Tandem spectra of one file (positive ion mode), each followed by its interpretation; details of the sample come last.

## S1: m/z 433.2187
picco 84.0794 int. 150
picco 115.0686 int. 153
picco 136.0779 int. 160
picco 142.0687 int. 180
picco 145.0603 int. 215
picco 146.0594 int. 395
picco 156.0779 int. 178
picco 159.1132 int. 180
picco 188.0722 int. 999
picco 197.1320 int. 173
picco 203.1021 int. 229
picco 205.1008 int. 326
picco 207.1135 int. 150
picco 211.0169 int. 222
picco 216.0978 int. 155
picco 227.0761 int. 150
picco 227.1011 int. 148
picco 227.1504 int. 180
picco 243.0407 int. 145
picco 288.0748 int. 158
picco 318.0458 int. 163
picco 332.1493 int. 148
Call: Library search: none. No formula scored well. Small ions: 84.0794 C5H10N+. Possible markers: 84.0794 (lysine or pipecolate immonium). RT = 2.4 min

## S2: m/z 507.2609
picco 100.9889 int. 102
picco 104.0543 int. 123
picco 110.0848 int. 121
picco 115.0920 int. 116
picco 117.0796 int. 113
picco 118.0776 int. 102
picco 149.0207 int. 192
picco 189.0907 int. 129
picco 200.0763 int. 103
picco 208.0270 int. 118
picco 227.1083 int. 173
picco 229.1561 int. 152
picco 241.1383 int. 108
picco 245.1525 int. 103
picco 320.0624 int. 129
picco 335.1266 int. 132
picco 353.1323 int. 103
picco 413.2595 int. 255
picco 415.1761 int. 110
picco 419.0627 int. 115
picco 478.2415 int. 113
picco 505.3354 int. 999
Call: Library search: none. No formula scored well. RT = 5.1 min

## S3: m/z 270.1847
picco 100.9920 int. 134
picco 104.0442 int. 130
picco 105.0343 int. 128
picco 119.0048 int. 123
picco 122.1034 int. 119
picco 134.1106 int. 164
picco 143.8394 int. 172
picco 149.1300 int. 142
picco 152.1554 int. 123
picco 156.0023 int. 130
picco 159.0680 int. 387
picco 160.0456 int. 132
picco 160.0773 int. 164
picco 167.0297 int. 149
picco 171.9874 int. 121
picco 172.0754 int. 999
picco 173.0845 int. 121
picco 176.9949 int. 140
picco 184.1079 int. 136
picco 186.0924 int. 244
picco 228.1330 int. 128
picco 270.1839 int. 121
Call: C18H24NO+; most likely C18H23NO as [M+H]+. No structure assigned. Some main peaks are unassigned, so the spectrum may be mixed. RT = 5.9 min

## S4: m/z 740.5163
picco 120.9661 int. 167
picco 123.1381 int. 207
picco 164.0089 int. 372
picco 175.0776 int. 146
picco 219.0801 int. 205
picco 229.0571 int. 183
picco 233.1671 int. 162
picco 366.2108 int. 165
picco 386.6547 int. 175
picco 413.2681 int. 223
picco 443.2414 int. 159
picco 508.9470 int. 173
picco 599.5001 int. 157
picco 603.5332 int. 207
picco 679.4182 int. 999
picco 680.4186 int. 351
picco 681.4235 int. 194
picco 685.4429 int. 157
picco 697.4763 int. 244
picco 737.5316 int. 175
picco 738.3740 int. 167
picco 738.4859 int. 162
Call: Ion formula probably C39H76NNaO8P+. A better scan would help confirm this. RT = 8.5 min

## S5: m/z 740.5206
picco 120.9672 int. 437 [C2H2O4P+]
picco 145.9956 int. 161
picco 164.0107 int. 999
picco 164.9209 int. 177
picco 177.0928 int. 186
picco 184.0756 int. 180 [C12H10NO+]
picco 185.9901 int. 175
picco 308.1617 int. 199
picco 375.9218 int. 161
picco 441.2346 int. 161 [C21H39NaO6P+]
picco 483.2636 int. 169
picco 509.1755 int. 202
picco 553.8834 int. 221
picco 577.5159 int. 355
picco 579.5292 int. 227
picco 600.5046 int. 257
picco 603.5332 int. 210
picco 695.3931 int. 161
picco 697.4722 int. 360 [C37H71NaO8P+ (C2H5N lost)]
picco 737.4968 int. 289
picco 738.5223 int. 175
picco 740.5151 int. 243 [C39H76NNaO8P+ (precursor)]
Call: Ion formula probably C39H76NNaO8P+. (p = 0.58). RT = 8.9 min

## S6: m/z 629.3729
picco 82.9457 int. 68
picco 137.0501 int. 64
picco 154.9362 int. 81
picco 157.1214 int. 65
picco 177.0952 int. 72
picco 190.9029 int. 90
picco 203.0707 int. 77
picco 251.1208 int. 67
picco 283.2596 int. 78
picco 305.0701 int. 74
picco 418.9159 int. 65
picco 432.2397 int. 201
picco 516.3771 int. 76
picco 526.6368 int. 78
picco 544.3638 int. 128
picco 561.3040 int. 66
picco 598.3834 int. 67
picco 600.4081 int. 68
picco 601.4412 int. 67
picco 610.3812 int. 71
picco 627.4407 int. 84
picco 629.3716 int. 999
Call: Ion formula probably C33H59O7P2+. RT = 10.3 min

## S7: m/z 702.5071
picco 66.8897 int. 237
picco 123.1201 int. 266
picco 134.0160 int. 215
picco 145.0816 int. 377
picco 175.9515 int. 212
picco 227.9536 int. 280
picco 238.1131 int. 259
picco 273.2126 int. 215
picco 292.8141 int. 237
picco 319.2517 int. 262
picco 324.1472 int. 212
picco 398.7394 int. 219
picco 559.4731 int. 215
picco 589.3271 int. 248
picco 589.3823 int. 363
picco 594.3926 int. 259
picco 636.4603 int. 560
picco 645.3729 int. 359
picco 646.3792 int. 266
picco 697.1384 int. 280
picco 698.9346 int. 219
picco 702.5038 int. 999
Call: Ion formula probably C38H73NO8P+. RT = 10.9 min

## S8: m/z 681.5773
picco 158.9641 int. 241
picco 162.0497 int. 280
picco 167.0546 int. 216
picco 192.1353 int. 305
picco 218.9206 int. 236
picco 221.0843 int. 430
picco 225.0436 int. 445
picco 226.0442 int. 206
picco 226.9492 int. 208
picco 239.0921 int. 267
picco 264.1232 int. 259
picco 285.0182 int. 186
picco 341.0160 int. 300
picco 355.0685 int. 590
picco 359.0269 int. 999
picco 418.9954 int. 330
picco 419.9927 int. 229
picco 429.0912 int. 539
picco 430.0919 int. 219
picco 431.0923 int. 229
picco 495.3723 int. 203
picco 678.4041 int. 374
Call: Likely siloxane background ion. A better scan would help confirm this. (p = 0.90). RT = 11.4 min

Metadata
Sample origin: Pseudomonas aeruginosa
Instrument: maXis
Preparation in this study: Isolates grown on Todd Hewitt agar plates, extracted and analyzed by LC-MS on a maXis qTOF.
Study design: Clinical bacterial isolates from cystic fibrosis patients were grown on Todd Hewitt agar and profiled by LC-MS. Runs include isolates of several species plus blanks and mixed controls.
Sample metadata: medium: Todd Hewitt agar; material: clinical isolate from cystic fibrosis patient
Study: CF Strains Todd Hewitt Agar
Tags: Cystic fibrosis, bacterial isolates
